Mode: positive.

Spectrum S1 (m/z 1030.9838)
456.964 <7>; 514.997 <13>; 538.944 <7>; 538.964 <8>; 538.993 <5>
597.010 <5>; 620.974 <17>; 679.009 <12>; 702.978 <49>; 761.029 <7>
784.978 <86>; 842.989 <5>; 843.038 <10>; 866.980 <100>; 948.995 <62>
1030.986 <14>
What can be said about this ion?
Probably not a sample metabolite as such: salt cluster ion, C22H36O26Na12K+. (p = 0.75). RT 306 s.

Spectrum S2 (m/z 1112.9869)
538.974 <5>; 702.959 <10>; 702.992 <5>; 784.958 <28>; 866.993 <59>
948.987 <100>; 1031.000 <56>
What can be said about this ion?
Probably not a sample metabolite as such: salt cluster ion, C24H39O28Na13K+. (p = 0.78). RT 306 s.

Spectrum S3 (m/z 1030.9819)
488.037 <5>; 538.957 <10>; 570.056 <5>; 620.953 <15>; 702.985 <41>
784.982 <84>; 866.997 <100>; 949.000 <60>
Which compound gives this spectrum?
Probably not a sample metabolite as such: salt cluster ion, C22H36O26Na12K+. (p = 0.75). RT 306 s.

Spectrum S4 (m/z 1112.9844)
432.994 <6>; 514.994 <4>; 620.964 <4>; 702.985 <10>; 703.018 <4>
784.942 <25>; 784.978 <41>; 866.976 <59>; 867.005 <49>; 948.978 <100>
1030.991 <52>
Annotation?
Probably not a sample metabolite as such: salt cluster ion, C24H39O28Na13K+. This scan alone may not settle the call. (p = 0.76). RT 306 s.

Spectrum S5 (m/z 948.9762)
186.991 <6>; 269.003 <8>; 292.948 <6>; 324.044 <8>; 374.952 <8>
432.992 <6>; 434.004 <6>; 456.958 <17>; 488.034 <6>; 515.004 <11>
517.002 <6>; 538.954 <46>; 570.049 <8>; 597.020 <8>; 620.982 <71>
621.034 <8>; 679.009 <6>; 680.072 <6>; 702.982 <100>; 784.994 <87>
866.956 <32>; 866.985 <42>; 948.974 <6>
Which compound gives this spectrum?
Probably not a sample metabolite as such: salt cluster ion, C20H33O24Na11K+. This scan alone may not settle the call. (p = 0.77). RT 307 s.

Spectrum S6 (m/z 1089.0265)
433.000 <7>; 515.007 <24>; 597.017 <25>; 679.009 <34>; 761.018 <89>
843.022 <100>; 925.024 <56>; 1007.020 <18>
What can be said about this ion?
Probably not a sample metabolite as such: salt cluster ion, C26H39O26Na14+. (p = 0.90). RT 307 s.

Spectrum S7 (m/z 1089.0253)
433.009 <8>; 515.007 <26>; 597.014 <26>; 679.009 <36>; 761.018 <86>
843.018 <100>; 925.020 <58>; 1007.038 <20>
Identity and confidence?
Probably not a sample metabolite as such: salt cluster ion, C26H39O26Na14+. (p = 0.90). RT 308 s.

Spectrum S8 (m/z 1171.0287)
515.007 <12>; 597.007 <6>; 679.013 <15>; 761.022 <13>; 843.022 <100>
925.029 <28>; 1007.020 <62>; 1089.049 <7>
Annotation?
Probably not a sample metabolite as such: salt cluster ion, C28H42O28Na15+. (p = 0.93). RT 308 s.

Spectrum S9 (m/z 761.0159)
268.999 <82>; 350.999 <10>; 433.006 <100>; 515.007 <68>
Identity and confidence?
Probably not a sample metabolite as such: salt cluster ion, C18H27O18Na10+. (p = 0.63). RT 308 s.

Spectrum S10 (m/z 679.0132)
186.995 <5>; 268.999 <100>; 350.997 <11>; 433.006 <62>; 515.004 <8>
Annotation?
Probably not a sample metabolite as such: salt cluster ion, C16H24O16Na9+. (p = 0.71). RT 309 s.

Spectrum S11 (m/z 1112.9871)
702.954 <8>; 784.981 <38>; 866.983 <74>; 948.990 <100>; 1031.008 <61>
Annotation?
Probably not a sample metabolite as such: salt cluster ion, C24H39O28Na13K+. (p = 0.78). RT 310 s.

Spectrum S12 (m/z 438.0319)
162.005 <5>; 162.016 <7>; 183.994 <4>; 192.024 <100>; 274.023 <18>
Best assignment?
Candidate ion formulas, none certain: C16H13N3O10P+ 0.13. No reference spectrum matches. RT 311 s.

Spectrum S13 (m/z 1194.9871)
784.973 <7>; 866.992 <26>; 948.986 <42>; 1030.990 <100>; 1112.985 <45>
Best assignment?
Probably not a sample metabolite as such: salt cluster ion, C26H42O30Na14K+. This scan alone may not settle the call. (p = 0.77). RT 312 s.

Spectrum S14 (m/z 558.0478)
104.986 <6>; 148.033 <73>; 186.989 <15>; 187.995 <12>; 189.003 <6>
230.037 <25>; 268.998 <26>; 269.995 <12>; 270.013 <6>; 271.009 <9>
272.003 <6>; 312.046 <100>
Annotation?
Candidate ion formulas, none certain: C14H23N3NaO15P2+ 0.45. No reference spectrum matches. RT 314 s.

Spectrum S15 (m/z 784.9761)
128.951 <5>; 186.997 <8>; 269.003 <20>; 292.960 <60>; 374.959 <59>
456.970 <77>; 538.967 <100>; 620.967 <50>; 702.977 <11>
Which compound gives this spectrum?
Probably not a sample metabolite as such: salt cluster ion, C16H27O20Na9K+. This scan alone may not settle the call. (p = 0.76). RT 314 s.

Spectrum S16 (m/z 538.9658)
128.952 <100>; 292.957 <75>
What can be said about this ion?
Likely inorganic or metal-containing ion. (p = 0.80). RT 318 s.

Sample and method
Source: Homo sapiens
MS platform: ABI Sciex 6600 TripleTOF
Run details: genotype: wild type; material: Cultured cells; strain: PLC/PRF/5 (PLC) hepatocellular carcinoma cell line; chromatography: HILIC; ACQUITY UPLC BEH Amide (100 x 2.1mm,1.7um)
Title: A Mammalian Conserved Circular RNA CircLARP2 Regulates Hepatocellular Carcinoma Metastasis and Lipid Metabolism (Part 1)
